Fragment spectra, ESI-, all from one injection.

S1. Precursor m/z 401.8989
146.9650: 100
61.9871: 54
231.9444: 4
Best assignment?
Reads as salt cluster ion (N5O15Na4-). Observed at 801 s. Energy setting: 30.

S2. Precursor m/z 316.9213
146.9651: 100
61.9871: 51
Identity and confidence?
Reads as salt cluster ion (N4O12Na3-). This scan alone may not settle the call. Observed at 767 s. Energy setting: 30.

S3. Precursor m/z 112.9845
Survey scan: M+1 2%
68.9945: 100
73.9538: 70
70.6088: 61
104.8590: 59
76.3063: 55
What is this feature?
[M-H]- of C2HF3O2; best candidate, uncertain: Trifluoroacetic acid, O=C(O)C(F)(F)F. Much of the strong signal is not assigned to this ion. Observed at 777 s. Energy setting: 30.

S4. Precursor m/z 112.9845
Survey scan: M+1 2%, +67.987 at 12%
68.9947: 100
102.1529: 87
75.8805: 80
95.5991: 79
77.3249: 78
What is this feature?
Composition C2F3O2-; not identified further. This scan alone may not settle the call. Much of the strong signal is not assigned to this ion. Observed at 753 s. Energy setting: 30.

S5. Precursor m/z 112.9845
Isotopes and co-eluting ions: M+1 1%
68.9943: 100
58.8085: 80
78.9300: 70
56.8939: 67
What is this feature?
[M-H]- of C2HF3O2; best candidate, uncertain: Trifluoroacetic acid, O=C(O)C(F)(F)F. Much of the strong signal is not assigned to this ion. Observed at 789 s. Energy setting: 30.

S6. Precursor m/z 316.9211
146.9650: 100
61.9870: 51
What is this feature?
Reads as salt cluster ion (N4O12Na3-). This scan alone may not settle the call. Observed at 799 s. Energy setting: 30.

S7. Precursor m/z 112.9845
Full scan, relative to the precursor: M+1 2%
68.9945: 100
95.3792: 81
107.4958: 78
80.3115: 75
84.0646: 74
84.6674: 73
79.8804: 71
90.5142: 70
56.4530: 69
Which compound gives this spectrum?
[M-H]- of C2HF3O2; best candidate, uncertain: Trifluoroacetic acid, O=C(O)C(F)(F)F. Much of the strong signal is not assigned to this ion. Observed at 770 s. Energy setting: 30.

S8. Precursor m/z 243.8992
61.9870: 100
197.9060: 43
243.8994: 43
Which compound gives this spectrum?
Reads as inorganic or metal-containing ion. This scan alone may not settle the call. Observed at 802 s. Energy setting: 30.

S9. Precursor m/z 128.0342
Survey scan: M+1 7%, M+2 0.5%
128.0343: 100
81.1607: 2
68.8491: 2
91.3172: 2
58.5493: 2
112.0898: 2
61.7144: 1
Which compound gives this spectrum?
Tentative composition C5H6NO3-. This scan alone may not settle the call. Observed at 800 s. Energy setting: 30.

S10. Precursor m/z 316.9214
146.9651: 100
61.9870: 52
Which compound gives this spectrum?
Reads as salt cluster ion (N4O12Na3-). Observed at 760 s. Energy setting: 30.

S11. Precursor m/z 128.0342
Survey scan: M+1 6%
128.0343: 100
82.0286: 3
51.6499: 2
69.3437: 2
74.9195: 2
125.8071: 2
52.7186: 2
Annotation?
Composition C5H6NO3-; not identified further. This scan alone may not settle the call. Observed at 790 s. Energy setting: 30.

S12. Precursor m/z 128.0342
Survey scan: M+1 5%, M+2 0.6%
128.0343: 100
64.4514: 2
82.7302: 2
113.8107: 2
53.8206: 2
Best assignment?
Composition C5H6NO3-; not identified further. This scan alone may not settle the call. Observed at 780 s. Energy setting: 30.

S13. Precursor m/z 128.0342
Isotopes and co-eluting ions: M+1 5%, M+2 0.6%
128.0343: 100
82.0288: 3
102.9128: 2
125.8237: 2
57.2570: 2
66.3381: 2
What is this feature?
Tentative composition C5H6NO3-. Observed at 783 s. Energy setting: 30.

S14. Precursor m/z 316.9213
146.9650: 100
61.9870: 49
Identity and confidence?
Reads as salt cluster ion (N4O12Na3-). This scan alone may not settle the call. Observed at 796 s. Energy setting: 30.

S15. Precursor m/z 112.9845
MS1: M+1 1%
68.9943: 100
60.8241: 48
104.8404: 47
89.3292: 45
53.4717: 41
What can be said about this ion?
Composition C2F3O2-; not identified further. This scan alone may not settle the call. Much of the strong signal is not assigned to this ion. Observed at 795 s. Energy setting: 30.

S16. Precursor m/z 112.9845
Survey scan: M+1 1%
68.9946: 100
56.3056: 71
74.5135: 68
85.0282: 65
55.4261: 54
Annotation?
Composition C2F3O2-; not identified further. This scan alone may not settle the call. Much of the strong signal is not assigned to this ion. Observed at 759 s. Energy setting: 30.

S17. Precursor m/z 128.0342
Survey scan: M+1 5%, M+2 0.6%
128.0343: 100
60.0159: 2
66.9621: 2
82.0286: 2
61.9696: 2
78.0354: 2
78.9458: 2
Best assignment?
Tentative composition C5H6NO3-. This scan alone may not settle the call. Observed at 766 s. Energy setting: 30.

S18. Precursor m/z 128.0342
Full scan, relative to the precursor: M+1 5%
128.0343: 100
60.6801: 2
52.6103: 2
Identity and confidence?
Tentative composition C5H6NO3-. This scan alone may not settle the call. Observed at 770 s. Energy setting: 30.

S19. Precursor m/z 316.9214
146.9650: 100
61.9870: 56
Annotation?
Reads as salt cluster ion (N4O12Na3-). This scan alone may not settle the call. Observed at 803 s. Energy setting: 30.

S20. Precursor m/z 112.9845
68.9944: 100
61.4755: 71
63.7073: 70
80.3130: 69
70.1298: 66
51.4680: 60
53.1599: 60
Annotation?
Composition C2F3O2-; not identified further. This scan alone may not settle the call. Much of the strong signal is not assigned to this ion. Observed at 799 s. Energy setting: 30.

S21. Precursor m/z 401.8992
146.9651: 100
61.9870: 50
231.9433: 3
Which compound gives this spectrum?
Reads as salt cluster ion (N5O15Na4-). Observed at 760 s. Energy setting: 30.

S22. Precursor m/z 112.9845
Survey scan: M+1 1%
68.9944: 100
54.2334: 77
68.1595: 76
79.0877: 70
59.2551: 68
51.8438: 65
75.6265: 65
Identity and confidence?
Composition C2F3O2-; not identified further. This scan alone may not settle the call. Much of the strong signal is not assigned to this ion. Observed at 802 s. Energy setting: 30.

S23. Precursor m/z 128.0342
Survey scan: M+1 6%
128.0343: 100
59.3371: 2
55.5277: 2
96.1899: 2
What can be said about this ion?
Composition C5H6NO3-; not identified further. This scan alone may not settle the call. Observed at 786 s. Energy setting: 30.

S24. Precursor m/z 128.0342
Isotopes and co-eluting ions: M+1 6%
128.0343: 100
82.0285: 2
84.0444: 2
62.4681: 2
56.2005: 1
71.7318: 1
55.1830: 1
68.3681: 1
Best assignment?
Composition C5H6NO3-; not identified further. Observed at 793 s. Energy setting: 30.

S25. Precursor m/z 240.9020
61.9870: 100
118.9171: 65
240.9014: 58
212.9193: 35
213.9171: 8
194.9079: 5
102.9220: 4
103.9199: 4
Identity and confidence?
Reads as inorganic or metal-containing ion. Observed at 778 s. Energy setting: 30.

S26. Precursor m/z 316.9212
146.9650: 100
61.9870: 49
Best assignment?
Reads as salt cluster ion (N4O12Na3-). This scan alone may not settle the call. Observed at 785 s. Energy setting: 30.

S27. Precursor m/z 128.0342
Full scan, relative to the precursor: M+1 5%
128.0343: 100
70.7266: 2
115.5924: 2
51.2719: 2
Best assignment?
Composition C5H6NO3-; not identified further. This scan alone may not settle the call. Observed at 797 s. Energy setting: 30.

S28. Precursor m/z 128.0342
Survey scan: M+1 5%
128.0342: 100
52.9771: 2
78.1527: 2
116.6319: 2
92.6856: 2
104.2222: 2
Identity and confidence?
Tentative composition C5H6NO3-. This scan alone may not settle the call. Observed at 776 s. Energy setting: 30.

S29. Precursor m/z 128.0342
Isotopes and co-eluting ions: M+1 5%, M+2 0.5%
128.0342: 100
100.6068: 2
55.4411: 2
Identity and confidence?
Tentative composition C5H6NO3-. This scan alone may not settle the call. Observed at 773 s. Energy setting: 30.

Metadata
Species: Arabidopsis thaliana
MS platform: Thermo Q Exactive HF hybrid Orbitrap
Method: HILIC amide, negative mode
Material: plant tissue
Title: Arabidopsis Nit1 knockout metabolomics
